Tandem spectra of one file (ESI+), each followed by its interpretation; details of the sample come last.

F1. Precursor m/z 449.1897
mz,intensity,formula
221.0547,100,C6H15NaO5P+
335.1225,56,C12H25NaO7P+
115.0752,44,C6H11O2+
336.1261,5,
222.0581,4,
Result: Likely formula C18H35O9P ([M+Na]+, ion C18H35NaO9P+). Elutes at 6.1 min.
Structure candidates for C18H35O9P [M+Na]+, most likely first: CCCCOCCOP(=O)(OCCOC(=O)CCC)OCCOC(=O)CCC (in silico): 0.13; CCCCOCCOP(=O)(OCCOC(=O)C(C)C)OCCOC(=O)C(C)C (in silico): 0.06; other: 0.81

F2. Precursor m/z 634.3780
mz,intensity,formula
227.1274,100,C12H19O4+
189.1119,63,C9H17O4+
255.1586,57,C14H23O4+
429.2472,54,C22H37O8+
125.0959,54,C8H13O+
411.2369,51,C22H35O7+
213.1118,51,C11H17O4+
401.2163,41,C20H33O8+
599.3416,39,C31H51O11+ (loss of H2O + NH3)
581.3317,37,C31H49O10+ (loss of 2 H2O + NH3)
97.1011,34,C7H13+
217.1431,34,C11H21O4+
175.0964,31,C8H15O4+
425.2529,30,C23H37O7+
83.0854,29,C6H11+
443.2633,28,C23H39O8+
241.1429,26,C13H21O4+
383.2057,23,C20H31O7+
Result: Ion formula probably C31H56NO12+. Elutes at 6.1 min.

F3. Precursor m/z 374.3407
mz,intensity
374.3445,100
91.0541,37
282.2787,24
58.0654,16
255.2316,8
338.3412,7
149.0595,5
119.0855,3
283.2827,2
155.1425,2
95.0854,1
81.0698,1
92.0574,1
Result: Tentative formulas, best first: C25H44NO+ (75% of fragment height). Top candidate: [M+H]+ of C25H43NO. Assuming C25H44NO+: fragment formulas: 282.2787 C18H36NO+, 155.1425 C10H19O+, 119.0855 C9H11+, 95.0854 C7H11+, 91.0541 C7H7+, 58.0654 C3H8N+. Elutes at 6.1 min.

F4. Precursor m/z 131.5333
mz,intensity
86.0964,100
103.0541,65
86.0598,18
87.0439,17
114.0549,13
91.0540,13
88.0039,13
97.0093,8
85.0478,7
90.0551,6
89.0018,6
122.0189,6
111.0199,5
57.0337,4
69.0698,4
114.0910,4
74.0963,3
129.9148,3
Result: Not annotated. Elutes at 6.0 min.

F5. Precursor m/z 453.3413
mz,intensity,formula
89.0595,100,C4H9O2+
133.0857,44,C6H13O3+
71.0855,41,C5H11+
85.1011,23,C6H13+
57.0701,19,C4H9+
177.1119,12,C8H17O4+
73.0647,6,C4H9O+
130.0861,6,
453.3374,5,C23H49O8+ precursor
117.0909,4,C6H13O2+
215.2003,4,C13H27O2+
87.0439,4,C4H7O2+
69.0699,4,
227.1274,3,
Result: Tentatively CCCCCCCCCOCCOCCOCCOCCOCCOCCOCCO (C23H48O8, [M+H]+). Class: Organooxygen compounds. Elutes at 6.1 min.
Structure candidates for C23H48O8 [M+H]+, most likely first: CCCCCCCCCOCCOCCOCCOCCOCCOCCOCCO: 0.55; CC(C)CCCCCCOCCOCCOCCOCCOCCOCCOCCO (in silico): 0.03; other: 0.42

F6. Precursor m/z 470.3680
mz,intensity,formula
89.0596,100,C4H9O2+
71.0855,81,C5H11+
133.0858,55,C6H13O3+
57.0701,46,C4H9+
177.1119,25,C8H17O4+
453.3414,16,C23H49O8+ (loss of NH3)
283.1747,14,C12H27O7+
85.1011,13,C6H13+
59.0493,13,C3H7O+
171.1741,8,C11H23O+
215.2002,7,C13H27O2+
327.2007,5,C14H31O8+
73.0647,5,C4H9O+
87.0440,5,C4H7O2+
259.2262,3,
113.1323,3,
103.0753,3,
130.0861,3,
Result: [M+NH4]+ of C23H48O8; a weak lead is CCCCCCCCCOCCOCCOCCOCCOCCOCCOCCO or something close to it. Class: Organooxygen compounds. Elutes at 6.1 min.
Structure candidates for C23H48O8 [M+NH4]+, most likely first: CCCCCCCCCOCCOCCOCCOCCOCCOCCOCCO: 0.41; CCC(C)CCCCCOCCOCCOCCOCCOCCOCCOCCO (in silico): 0.03; CC(C)CCCCCCOCCOCCOCCOCCOCCOCCOCCO (in silico): 0.03; other: 0.53

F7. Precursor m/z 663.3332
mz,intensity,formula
663.3323,100,C33H52NaO12+ precursor
249.1094,42,C12H18NaO4+
475.2295,21,C24H36NaO8+
227.1274,12,C12H19O4+
437.2139,12,C21H34NaO8+
211.0939,9,C9H16NaO4+
125.0960,6,C8H13O+
189.1121,5,C9H17O4+
97.1011,5,C7H13+
163.1113,3,C11H15O+
250.1132,3,
476.2317,3,
107.0854,3,C8H11+
83.0854,2,C6H11+
95.0855,2,C7H11+
135.1167,2,C10H15+
438.2174,2,
67.0543,2,
Result: Likely formula C33H52O12 ([M+Na]+, ion C33H52NaO12+). Another ion of the same compound would help confirm this. Elutes at 6.2 min.

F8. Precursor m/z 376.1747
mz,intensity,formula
149.0596,100,C9H9O2+ (*CCOC(=O)c1ccccc1)
91.0541,13,C7H7+
105.0334,11,C7H5O+ benzoyl
150.0629,5,
58.0659,5,
340.3562,4,
284.2554,3,
Result: [M+NH4]+ of C20H22O6, probably Triethylene glycol dibenzoate, O=C(OCCOCCOCCOC(=O)c1ccccc1)c1ccccc1. Class: Benzene and substituted derivatives. Elutes at 6.0 min.
Structure candidates for C20H22O6 [M+NH4]+, most likely first: Triethylene glycol dibenzoate, O=C(OCCOCCOCCOC(=O)c1ccccc1)c1ccccc1: 0.82; other: 0.18

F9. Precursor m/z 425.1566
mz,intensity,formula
425.1568,100,C22H26NaO7+ precursor
189.1122,4,C9H17O4+
135.1167,4,C10H15+
125.0961,4,C8H13O+
89.0596,4,C4H9O2+
149.0594,4,C9H9O2+
69.0700,4,C5H9+
217.1426,3,C11H21O4+
81.0699,3,C6H9+
83.0854,3,C6H11+
59.0494,3,C3H7O+
97.1011,3,C7H13+
93.0698,3,C7H9+
107.0854,3,C8H11+
95.0855,3,C7H11+
153.1276,2,C10H17O+
71.0855,2,C5H11+
109.1011,2,C8H13+
Result: Likely formula C22H26O7 ([M+Na]+, ion C22H26NaO7+). Elutes at 6.0 min.

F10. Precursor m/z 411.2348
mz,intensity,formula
411.2349,100,C20H36NaO7+ precursor
211.0938,25,C9H16NaO4+
201.1483,13,C11H21O3+
127.1116,5,C8H15O+
185.1534,5,C11H21O2+
267.1199,4,C12H20NaO5+
83.0854,4,C6H11+
57.0701,4,C4H9+
125.0959,4,C8H13O+
93.0698,4,C7H9+
107.0855,3,C8H11+
189.1120,3,C9H17O4+
121.1011,3,C9H13+
109.1012,3,C8H13+
135.1168,3,C10H15+
81.0699,3,C6H9+
95.0854,3,C7H11+
97.1011,3,C7H13+
Result: Ion formula probably C20H36NaO7+. Elutes at 6.0 min.

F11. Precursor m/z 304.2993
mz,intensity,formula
304.2998,100,C21H38N+ precursor
113.0595,67,
91.0541,39,C7H7+
136.1119,29,C9H14N+
212.2369,15,C14H30N+ (loss of C7H8)
58.0653,6,C3H8N+
57.0701,5,C4H9+
72.0807,4,C4H10N+
71.0855,4,C5H11+
114.0629,3,
85.1010,2,
199.1689,2,
Result: Likely formula C21H38N ([M]+, ion C21H38N+). Class: Benzene and substituted derivatives. Elutes at 6.1 min.
Structure candidates for C21H38N [M]+, most likely first: benzyl-dodecan-2-yl-dimethylazanium, CCCCCCCCCCC(C)[N+](C)(C)Cc1ccccc1: 0.50; other: 0.50

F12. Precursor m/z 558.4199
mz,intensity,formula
89.0596,100,C4H9O2+
133.0857,48,C6H13O3+
71.0855,37,C5H11+
85.1011,20,C6H13+
177.1119,18,C8H17O4+
57.0701,15,C4H9+
215.2003,9,C13H27O2+
541.3943,8,C27H57O10+ (loss of NH3)
73.0647,7,C4H9O+
117.0908,7,C6H13O2+
87.0439,6,C4H7O2+
259.2263,5,C15H31O3+
171.1741,4,C11H23O+
127.1480,4,
221.1382,3,
558.4204,3,C27H60NO10+ precursor
415.2526,3,
Result: Tentatively CCCCCCCCCOCCOCCOCCOCCOCCOCCOCCOCCOCCO (C27H56O10, [M+NH4]+). Class: Organooxygen compounds. Elutes at 6.2 min.
Structure candidates for C27H56O10 [M+NH4]+, most likely first: CCCCCCCCCOCCOCCOCCOCCOCCOCCOCCOCCOCCO: 0.54; other: 0.46

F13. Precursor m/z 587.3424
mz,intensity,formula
227.1274,100,C12H19O4+
189.1119,77,C9H17O4+
125.0959,72,C8H13O+
399.2370,51,C21H35O7+
97.1011,42,C7H13+
109.1011,30,C8H13+
397.2210,26,C21H33O7+
569.3310,24,C30H49O10+ (loss of H2O)
415.2319,22,C21H35O8+
89.0596,21,C4H9O2+
67.0543,20,C5H7+
83.0854,15,C6H11+
381.2265,15,C21H33O6+
173.1170,13,C9H17O3+
107.0854,13,C8H11+
153.0908,12,C9H13O2+
171.1012,12,C9H15O3+
55.0545,11,C4H7+
Result: Ion formula probably C30H51O11+. Elutes at 6.1 min.

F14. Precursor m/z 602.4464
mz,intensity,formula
89.0596,100,C4H9O2+
71.0855,72,C5H11+
133.0857,70,C6H13O3+
57.0701,42,C4H9+
177.1119,26,C8H17O4+
189.1119,26,C9H17O4+
227.1275,23,C12H19O4+
125.0959,22,C8H13O+
97.1011,16,C7H13+
59.0493,15,C3H7O+
415.2665,13,
87.0440,10,C4H7O2+
397.2621,9,
567.3495,9,
217.1431,9,C11H21O4+
215.2003,8,C13H27O2+
135.1166,7,C10H15+
255.1588,7,C14H23O4+
Result: Tentatively CCCCCCCCCOCCOCCOCCOCCOCCOCCOCCOCCOCCOCCO (C29H60O11, [M+NH4]+). Class: Organooxygen compounds. Elutes at 6.1 min.
Structure candidates for C29H60O11 [M+NH4]+, most likely first: CCCCCCCCCOCCOCCOCCOCCOCCOCCOCCOCCOCCOCCO: 0.55; other: 0.45

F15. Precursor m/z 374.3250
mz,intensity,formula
255.2314,100,C16H31O2+
374.3254,32,C21H44NO4+ precursor
256.2347,10,
Result: [M]+ of C21H44NO4; a weak lead is bis(2-hydroxyethyl)-methyl-(2-tetradecanoyloxyethyl)azanium, CCCCCCCCCCCCCC(=O)OCC[N+](C)(CCO)CCO or something close to it. Elutes at 6.1 min.
Structure candidates for C21H44NO4 [M]+, most likely first: bis(2-hydroxyethyl)-methyl-(2-tetradecanoyloxyethyl)azanium, CCCCCCCCCCCCCC(=O)OCC[N+](C)(CCO)CCO: 0.60; other: 0.40

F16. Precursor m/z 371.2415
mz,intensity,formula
371.2423,100,C20H35O6+ precursor
57.0701,83,C4H9+
125.0960,72,C8H13O+
189.1119,59,C9H17O4+
97.1011,58,C7H13+
127.1116,49,C8H15O+
268.2631,27,
83.0854,20,C6H11+
227.1274,19,C12H19O4+
109.1011,19,C8H13+
107.0854,16,C8H11+
67.0543,16,C5H7+
55.0545,15,C4H7+
81.0698,8,C6H9+
93.0697,8,C7H9+
171.1013,7,C9H15O3+
186.2214,7,
71.0854,6,C5H11+
Result: Ion formula probably C20H35O6+. Elutes at 6.0 min.

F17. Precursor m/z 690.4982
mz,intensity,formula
89.0596,100,C4H9O2+
133.0857,56,C6H13O3+
71.0855,44,C5H11+
57.0701,23,C4H9+
177.1119,19,C8H17O4+
85.1011,15,C6H13+
87.0440,13,C4H7O2+
73.0647,8,C4H9O+
117.0908,8,C6H13O2+
215.2003,8,C13H27O2+
59.0493,6,C3H7O+
130.0861,5,
690.5002,5,C33H72NO13+ precursor
171.1740,4,C11H23O+
131.0701,4,C6H11O3+
259.2265,4,
221.1377,4,
673.4728,4,
Result: Tentatively CCCCCCCCCOCCOCCOCCOCCOCCOCCOCCOCCOCCOCCOCCOCCO (C33H68O13, [M+NH4]+). Class: Organooxygen compounds. Elutes at 6.1 min.
Structure candidates for C33H68O13 [M+NH4]+, most likely first: CCCCCCCCCOCCOCCOCCOCCOCCOCCOCCOCCOCCOCCOCCOCCO: 0.53; other: 0.47

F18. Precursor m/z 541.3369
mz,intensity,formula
189.1119,100,C9H17O4+
125.0959,99,C8H13O+
109.1011,83,C8H13+
97.1011,67,C7H13+
67.0543,58,C5H7+
369.2264,57,C20H33O6+
541.3380,54,C29H49O9+ precursor
227.1274,45,C12H19O4+
59.0493,32,C3H7O+
399.2372,31,C21H35O7+
107.0854,26,C8H11+
153.0908,23,C9H13O2+
173.1171,23,C9H17O3+
83.0854,22,C6H11+
55.0545,20,C4H7+
81.0698,19,C6H9+
353.2317,18,C20H33O5+
143.1066,15,C8H15O2+
Result: Ion formula probably C29H49O9+. This scan alone may not settle the call. Elutes at 6.1 min.

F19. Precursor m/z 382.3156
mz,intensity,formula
89.0596,100,C4H9O2+
71.0855,66,C5H11+
133.0858,44,C6H13O3+
365.2892,36,C19H41O6+ (loss of NH3)
57.0701,35,C4H9+
85.1011,20,C6H13+
239.1486,17,C10H23O6+
177.1119,16,C8H17O4+
195.1226,9,C8H19O5+
59.0493,8,C3H7O+
171.1741,7,C11H23O+
215.2004,7,
366.2925,5,
69.0699,4,C5H9+
73.0647,4,C4H9O+
130.0861,4,
151.0963,4,
107.0702,3,
Result: [M+NH4]+ of C19H40O6; a weak lead is 3,6,9,12,15-Pentaoxatetracosan-1-ol, CCCCCCCCCOCCOCCOCCOCCOCCO or something close to it. Class: Organooxygen compounds. Elutes at 6.1 min.
Structure candidates for C19H40O6 [M+NH4]+, most likely first: 3,6,9,12,15-Pentaoxatetracosan-1-ol, CCCCCCCCCOCCOCCOCCOCCOCCO: 0.37; CCC(C)CCCCCOCCOCCOCCOCCOCCO: 0.07; CCCCCCC(C)COCCOCCOCCOCCOCCO: 0.07; CCCC(C)CCCCOCCOCCOCCOCCOCCO: 0.05; CCCCCC(C)CCOCCOCCOCCOCCOCCO: 0.05; other: 0.39

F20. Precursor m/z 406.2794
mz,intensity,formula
201.1483,100,C11H21O3+
245.1379,60,C12H21O5+
227.1274,47,
189.1119,40,C9H17O4+
371.2424,37,C20H35O6+ (loss of H2O + NH3)
125.0959,31,C8H13O+
127.1115,21,C8H15O+
57.0701,21,C4H9+
97.1011,19,C7H13+
202.1517,8,
109.1011,7,C8H13+
107.0854,6,C8H11+
171.1015,6,C9H15O3+
83.0853,6,C6H11+
67.0543,5,C5H7+
372.2462,5,
145.1221,5,C8H17O2+
246.1413,4,
Result: Ion formula probably C20H40NO7+. Elutes at 6.0 min.

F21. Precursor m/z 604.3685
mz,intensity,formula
227.1274,100,C12H19O4+
189.1119,61,C9H17O4+
399.2369,55,C21H35O7+
125.0959,49,C8H13O+
97.1011,28,C7H13+
397.2209,28,C21H33O7+
569.3309,28,C30H49O10+ (loss of H2O + NH3)
415.2312,24,C21H35O8+
109.1011,23,C8H13+
89.0596,19,C4H9O2+
67.0542,13,C5H7+
171.1013,12,C9H15O3+
381.2266,10,C21H33O6+
551.3210,10,C30H47O9+ (loss of 2 H2O + NH3)
173.1170,9,C9H17O3+
83.0854,9,C6H11+
133.0857,9,C6H13O3+
107.0854,8,C8H11+
Result: Ion formula probably C30H54NO11+. Elutes at 6.2 min.

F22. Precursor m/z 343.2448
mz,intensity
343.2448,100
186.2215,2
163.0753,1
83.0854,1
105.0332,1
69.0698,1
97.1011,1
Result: The ion is C17H36NaO5+. Another ion of the same compound would help confirm this. Elutes at 6.1 min.

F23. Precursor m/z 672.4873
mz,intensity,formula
115.0752,100,C6H11O2+
59.0493,97,C3H7O+
117.0908,37,C6H13O2+
212.1642,24,C12H22NO2+
57.0337,23,C3H5O+
86.0599,23,C4H8NO+
97.0647,22,C6H9O+
100.0756,22,C5H10NO+
175.1326,16,C9H19O3+
227.1274,16,C12H19O4+
240.1591,12,C13H22NO3+
125.0959,11,C8H13O+
87.0439,10,C4H7O2+
226.1799,10,C13H24NO2+
99.0804,9,C6H11O+
189.1119,9,C9H17O4+
97.1011,9,C7H13+
69.0698,8,C5H9+
Result: Likely formula C33H69NO12 ([M+H]+, ion C33H70NO12+). Elutes at 6.1 min.
Structure candidates for C33H69NO12 [M+H]+, most likely first: CC(O)COC(C)COC(C)COCCN(CCOCC(C)OCC(C)OCC(C)O)CCOC(C)COC(C)COC(C)CO: 0.43; CCC(CO)(CON)COCC(CC)(COCC(C)OCC(CC)(COCC(C)O)COC(C)COC(C)CO)COC(C)CO: 0.03; other: 0.54

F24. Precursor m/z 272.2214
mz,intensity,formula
90.0549,100,C3H8NO2+
254.2111,24,C15H28NO2+ (loss of H2O)
183.1742,13,C12H23O+ (loss of C3H7NO2)
57.0701,12,C4H9+
72.0444,11,C3H6NO+
71.0855,9,C5H11+
272.2220,8,C15H30NO3+ precursor
95.0854,8,C7H11+
85.1011,6,C6H13+
109.1011,6,C8H13+
62.0602,4,C2H8NO+
240.2318,4,
212.2006,4,
83.0854,3,
Result: [M+H]+ of C15H29NO3; probably 3-(dodecanoylamino)propanoic acid, CCCCCCCCCCCC(=O)NCCC(=O)O or a near isomer. Class: Fatty Acyls. Elutes at 6.0 min.
Structure candidates for C15H29NO3 [M+H]+, most likely first: 3-(dodecanoylamino)propanoic acid, CCCCCCCCCCCC(=O)NCCC(=O)O: 0.71; N-Dodecanoyl-N-methylglycine, CCCCCCCCCCCC(=O)N(C)CC(=O)O: 0.03; other: 0.26

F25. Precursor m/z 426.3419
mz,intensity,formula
71.0855,100,C5H11+
89.0596,67,C4H9O2+
133.0858,63,C6H13O3+
57.0701,58,C4H9+
239.1487,20,C10H23O6+
59.0494,19,C3H7O+
409.3156,19,C21H45O7+ (loss of NH3)
177.1120,13,C8H17O4+
171.1741,10,C11H23O+
113.1324,6,C8H17+
215.2003,6,C13H27O2+
283.1749,6,C12H27O7+
221.1381,6,C10H21O5+
85.1011,6,C6H13+
103.0753,5,C5H11O2+
410.3189,3,
Result: [M+NH4]+ of C21H44O7; a weak lead is CCCCCCCCCOCCOCCOCCOCCOCCOCCO or something close to it. Class: Organooxygen compounds. Elutes at 6.1 min.
Structure candidates for C21H44O7 [M+NH4]+, most likely first: CCCCCCCCCOCCOCCOCCOCCOCCOCCO: 0.37; CC(C)CCCCCCOCCOCCOCCOCCOCCOCCO (in silico): 0.04; other: 0.59

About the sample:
Source given for the study: built environment
Instrument: Q Exactive
This injection: extract: 50% ethanol; surface location: garbage_can; material: metal surface swab; method: C18 positive ESI Q Exactive Plus; setting: research building
Data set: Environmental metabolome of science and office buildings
